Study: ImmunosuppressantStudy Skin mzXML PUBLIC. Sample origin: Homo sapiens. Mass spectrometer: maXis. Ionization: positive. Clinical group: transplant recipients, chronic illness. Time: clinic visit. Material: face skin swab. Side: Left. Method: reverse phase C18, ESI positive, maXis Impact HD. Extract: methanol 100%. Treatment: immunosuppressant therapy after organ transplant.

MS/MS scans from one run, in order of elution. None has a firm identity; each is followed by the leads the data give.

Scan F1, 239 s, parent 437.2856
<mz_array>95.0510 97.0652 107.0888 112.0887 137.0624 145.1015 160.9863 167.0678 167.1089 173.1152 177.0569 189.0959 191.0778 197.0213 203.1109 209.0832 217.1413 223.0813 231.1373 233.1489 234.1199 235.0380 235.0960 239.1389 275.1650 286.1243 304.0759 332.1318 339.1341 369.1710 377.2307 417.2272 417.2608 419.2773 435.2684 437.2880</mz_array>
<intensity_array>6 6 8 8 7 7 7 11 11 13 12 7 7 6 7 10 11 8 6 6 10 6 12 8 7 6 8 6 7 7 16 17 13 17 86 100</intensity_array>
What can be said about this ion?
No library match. Ranked ion formulas (unconfirmed): C20H41N2O8+ 0.47. Losses from the precursor: H2O to 419.2773. Small ions: 145.1015 C11H13+, 97.0652 C6H9O+.

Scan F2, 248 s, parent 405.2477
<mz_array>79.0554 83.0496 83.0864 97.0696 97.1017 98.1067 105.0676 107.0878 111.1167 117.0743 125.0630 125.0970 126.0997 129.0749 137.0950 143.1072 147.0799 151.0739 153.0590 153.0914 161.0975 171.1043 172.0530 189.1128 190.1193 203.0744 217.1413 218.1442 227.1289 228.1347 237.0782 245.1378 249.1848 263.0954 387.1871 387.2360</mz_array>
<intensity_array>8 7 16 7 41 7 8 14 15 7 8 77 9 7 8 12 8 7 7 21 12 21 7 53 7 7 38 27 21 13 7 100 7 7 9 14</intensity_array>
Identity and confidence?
Tentative composition C20H37O8+.
Annotated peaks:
387.2360 = C20H35O7+
245.1378 = C12H21O5+
227.1289 = C12H19O4+
189.1128 = C9H17O4+
153.0914 = C9H13O2+
147.0799 = C10H11O+
143.1072 = C8H15O2+
125.0970 = C8H13O+
111.1167 = C8H15+
97.1017 = C7H13+
83.0864 = C6H11+
83.0496 = C5H7O+

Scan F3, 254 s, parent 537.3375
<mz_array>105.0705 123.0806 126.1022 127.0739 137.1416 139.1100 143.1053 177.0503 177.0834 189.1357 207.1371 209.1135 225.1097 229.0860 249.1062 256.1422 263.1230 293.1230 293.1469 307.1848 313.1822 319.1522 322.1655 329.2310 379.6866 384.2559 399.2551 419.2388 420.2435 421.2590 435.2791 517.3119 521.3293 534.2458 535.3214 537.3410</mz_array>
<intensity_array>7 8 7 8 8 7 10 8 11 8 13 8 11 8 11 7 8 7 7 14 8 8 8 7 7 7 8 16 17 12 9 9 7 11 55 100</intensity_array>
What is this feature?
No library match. No formula scored well. Small ions: 126.1022 C6H12N3+, 105.0705 C8H9+.

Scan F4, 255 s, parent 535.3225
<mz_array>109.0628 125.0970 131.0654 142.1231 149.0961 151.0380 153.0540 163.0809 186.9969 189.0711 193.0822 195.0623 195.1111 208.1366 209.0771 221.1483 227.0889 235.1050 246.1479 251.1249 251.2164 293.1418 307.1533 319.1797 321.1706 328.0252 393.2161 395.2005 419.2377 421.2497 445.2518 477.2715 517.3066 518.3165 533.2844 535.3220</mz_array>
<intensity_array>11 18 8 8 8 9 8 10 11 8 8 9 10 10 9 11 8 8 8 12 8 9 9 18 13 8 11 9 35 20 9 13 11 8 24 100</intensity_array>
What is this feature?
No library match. No formula scored well. Small ions: 142.1231 C8H16NO+, 125.0970 C8H13O+.

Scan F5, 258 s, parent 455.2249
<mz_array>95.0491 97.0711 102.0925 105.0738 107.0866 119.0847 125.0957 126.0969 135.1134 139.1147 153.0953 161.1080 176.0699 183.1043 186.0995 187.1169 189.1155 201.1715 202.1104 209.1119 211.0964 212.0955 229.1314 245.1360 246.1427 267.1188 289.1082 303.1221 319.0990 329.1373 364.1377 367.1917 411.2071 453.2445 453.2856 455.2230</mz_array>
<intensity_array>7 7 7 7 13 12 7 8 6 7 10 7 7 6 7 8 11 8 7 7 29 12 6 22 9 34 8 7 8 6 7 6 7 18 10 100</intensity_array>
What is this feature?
Tentative composition C21H36NaO9+. A better scan would help confirm this.

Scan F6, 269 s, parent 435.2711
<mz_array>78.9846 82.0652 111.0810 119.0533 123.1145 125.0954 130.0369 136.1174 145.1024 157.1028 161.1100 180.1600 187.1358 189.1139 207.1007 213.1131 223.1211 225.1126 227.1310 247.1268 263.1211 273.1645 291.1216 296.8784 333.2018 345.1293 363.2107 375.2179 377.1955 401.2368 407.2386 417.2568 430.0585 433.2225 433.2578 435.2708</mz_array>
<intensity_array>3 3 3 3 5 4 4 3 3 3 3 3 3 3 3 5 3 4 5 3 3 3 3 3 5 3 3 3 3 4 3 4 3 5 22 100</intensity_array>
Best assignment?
Tentative composition C23H40NaO6+.

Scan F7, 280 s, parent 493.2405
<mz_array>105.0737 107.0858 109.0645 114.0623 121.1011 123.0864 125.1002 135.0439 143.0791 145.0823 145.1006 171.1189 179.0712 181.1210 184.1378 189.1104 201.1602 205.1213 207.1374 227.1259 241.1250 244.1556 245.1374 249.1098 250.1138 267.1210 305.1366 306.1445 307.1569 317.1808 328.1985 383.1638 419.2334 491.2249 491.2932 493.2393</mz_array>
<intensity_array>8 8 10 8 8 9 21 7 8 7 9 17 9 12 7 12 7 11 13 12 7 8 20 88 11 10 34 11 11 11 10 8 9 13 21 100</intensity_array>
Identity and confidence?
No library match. No formula scored well. Small ions: 145.1006 C11H13+, 121.1011 C9H13+, 107.0858 C8H11+.

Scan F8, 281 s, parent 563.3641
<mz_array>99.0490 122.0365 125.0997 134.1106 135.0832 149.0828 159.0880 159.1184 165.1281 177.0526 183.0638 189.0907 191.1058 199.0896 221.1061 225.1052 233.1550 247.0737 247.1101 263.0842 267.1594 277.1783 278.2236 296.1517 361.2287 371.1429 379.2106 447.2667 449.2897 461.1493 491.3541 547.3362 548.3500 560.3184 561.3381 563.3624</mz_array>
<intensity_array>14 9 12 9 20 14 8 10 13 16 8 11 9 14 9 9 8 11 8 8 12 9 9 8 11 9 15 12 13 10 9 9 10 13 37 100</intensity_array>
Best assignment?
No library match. No formula scored well. Small ions: 165.1281 C11H17O+.

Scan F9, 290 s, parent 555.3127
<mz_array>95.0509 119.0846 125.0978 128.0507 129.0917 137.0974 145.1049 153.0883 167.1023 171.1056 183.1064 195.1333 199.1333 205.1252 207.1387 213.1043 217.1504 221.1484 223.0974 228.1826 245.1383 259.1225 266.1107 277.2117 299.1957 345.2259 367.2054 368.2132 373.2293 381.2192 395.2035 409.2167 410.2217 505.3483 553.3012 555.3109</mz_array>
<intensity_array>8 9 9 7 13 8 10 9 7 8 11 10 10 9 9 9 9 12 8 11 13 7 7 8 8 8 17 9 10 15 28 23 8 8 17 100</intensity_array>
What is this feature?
Tentative composition C27H48NaO10+. This ion alone may not settle the call.

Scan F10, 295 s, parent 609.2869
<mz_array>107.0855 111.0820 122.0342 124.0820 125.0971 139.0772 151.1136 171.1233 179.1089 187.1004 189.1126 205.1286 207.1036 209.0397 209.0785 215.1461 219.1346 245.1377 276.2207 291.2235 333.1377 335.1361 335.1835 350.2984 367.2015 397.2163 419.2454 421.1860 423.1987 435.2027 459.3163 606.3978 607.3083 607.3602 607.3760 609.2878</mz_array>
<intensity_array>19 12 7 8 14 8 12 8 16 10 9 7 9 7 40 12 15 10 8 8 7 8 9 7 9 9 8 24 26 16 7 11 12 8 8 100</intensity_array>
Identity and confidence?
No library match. No formula scored well. Small ions: 125.0971 C8H13O+, 122.0342 C5H4N3O+, 107.0855 C8H11+.

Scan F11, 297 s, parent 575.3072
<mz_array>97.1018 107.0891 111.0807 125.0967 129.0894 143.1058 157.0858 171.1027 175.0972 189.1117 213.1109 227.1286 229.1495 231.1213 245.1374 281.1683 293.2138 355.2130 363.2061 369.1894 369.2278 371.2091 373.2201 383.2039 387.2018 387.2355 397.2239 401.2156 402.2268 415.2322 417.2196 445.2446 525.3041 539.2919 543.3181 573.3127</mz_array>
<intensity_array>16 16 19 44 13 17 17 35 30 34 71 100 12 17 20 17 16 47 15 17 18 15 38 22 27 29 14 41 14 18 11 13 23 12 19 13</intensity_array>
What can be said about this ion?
Tentative composition C28H47O12+.
Annotated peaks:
445.2446 = C22H37O9+
415.2322 = C21H35O8+
402.2268 = C20H34O8+•
401.2156 = C20H33O8+
397.2239 = C21H33O7+
387.2355 = C20H35O7+
387.2018 = C19H31O8+
373.2201 = C19H33O7+
369.2278 = C20H33O6+
369.1894 = C19H29O7+
355.2130 = C19H31O6+
245.1374 = C12H21O5+
231.1213 = C11H19O5+
227.1286 = C12H19O4+
213.1109 = C11H17O4+
189.1117 = C9H17O4+
175.0972 = C8H15O4+
171.1027 = C9H15O3+
157.0858 = C8H13O3+
143.1058 = C8H15O2+
125.0967 = C8H13O+
111.0807 = C7H11O+
97.1018 = C7H13+

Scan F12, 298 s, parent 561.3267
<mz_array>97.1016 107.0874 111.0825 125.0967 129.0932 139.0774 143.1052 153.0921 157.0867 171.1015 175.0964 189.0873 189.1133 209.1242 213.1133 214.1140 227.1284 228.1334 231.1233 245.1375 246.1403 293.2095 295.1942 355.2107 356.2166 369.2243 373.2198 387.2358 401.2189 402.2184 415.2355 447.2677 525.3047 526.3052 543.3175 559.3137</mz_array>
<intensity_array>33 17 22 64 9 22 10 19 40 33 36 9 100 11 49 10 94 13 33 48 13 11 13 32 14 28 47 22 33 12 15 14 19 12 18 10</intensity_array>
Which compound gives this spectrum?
Tentative composition C28H49O11+.
Annotated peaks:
543.3175 = C28H47O10+
525.3047 = C28H45O9+
415.2355 = C21H35O8+
401.2189 = C20H33O8+
387.2358 = C20H35O7+
355.2107 = C19H31O6+
293.2095 = C18H29O3+
245.1375 = C12H21O5+
231.1233 = C11H19O5+
227.1284 = C12H19O4+
213.1133 = C11H17O4+
189.1133 = C9H17O4+
175.0964 = C8H15O4+
171.1015 = C9H15O3+
157.0867 = C8H13O3+
153.0921 = C9H13O2+
125.0967 = C8H13O+
97.1016 = C7H13+

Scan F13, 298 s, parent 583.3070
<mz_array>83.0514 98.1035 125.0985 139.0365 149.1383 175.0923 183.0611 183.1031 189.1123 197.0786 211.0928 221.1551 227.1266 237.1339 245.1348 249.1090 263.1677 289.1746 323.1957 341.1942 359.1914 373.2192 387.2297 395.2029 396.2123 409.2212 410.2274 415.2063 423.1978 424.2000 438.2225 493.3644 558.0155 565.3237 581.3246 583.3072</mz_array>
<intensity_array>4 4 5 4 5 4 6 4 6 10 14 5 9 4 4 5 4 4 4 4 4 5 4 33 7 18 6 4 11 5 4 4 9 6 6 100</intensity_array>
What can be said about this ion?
Tentative composition C28H48NaO11+.
Annotated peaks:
583.3072 = C28H48NaO11+ (precursor)
438.2225 = C21H35NaO8+•
423.1978 = C20H32NaO8+
395.2029 = C19H32NaO7+
373.2192 = C17H34NaO7+
359.1914 = C14H31O10+
249.1090 = C12H18NaO4+
245.1348 = C10H22NaO5+
237.1339 = C10H21O6+
221.1551 = C14H21O2+
211.0928 = C9H16NaO4+
197.0786 = C8H14NaO4+
189.1123 = C9H17O4+
139.0365 = C5H8NaO3+

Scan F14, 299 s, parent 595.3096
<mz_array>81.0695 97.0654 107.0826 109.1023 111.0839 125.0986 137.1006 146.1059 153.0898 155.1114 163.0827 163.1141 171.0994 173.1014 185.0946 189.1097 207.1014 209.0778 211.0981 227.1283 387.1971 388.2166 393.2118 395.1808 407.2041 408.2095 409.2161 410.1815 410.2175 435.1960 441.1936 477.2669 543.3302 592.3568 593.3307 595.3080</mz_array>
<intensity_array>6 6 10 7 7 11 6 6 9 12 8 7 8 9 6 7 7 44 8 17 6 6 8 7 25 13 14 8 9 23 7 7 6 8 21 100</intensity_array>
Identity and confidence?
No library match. No formula scored well. Small ions: 97.0654 C6H9O+, 81.0695 C6H9+.

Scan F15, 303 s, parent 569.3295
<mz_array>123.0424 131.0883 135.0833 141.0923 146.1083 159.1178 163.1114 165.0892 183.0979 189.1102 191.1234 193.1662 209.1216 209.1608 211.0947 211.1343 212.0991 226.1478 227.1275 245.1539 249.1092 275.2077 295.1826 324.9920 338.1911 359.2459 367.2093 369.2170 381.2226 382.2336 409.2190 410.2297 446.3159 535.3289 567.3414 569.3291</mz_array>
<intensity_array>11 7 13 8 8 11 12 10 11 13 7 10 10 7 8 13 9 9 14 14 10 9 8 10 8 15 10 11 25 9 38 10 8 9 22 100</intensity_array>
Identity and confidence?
Tentative composition C28H50NaO10+. This ion alone may not settle the call.

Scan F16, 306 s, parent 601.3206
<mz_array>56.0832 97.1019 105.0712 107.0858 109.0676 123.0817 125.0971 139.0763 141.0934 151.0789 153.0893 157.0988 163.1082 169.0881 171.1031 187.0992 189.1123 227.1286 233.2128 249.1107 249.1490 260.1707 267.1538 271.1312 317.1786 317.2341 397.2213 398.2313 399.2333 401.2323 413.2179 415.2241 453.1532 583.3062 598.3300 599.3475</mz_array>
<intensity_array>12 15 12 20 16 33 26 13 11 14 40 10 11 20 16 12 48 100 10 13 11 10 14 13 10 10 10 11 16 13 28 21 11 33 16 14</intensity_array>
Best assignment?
Tentative composition C30H49O12+. A better scan would help confirm this.
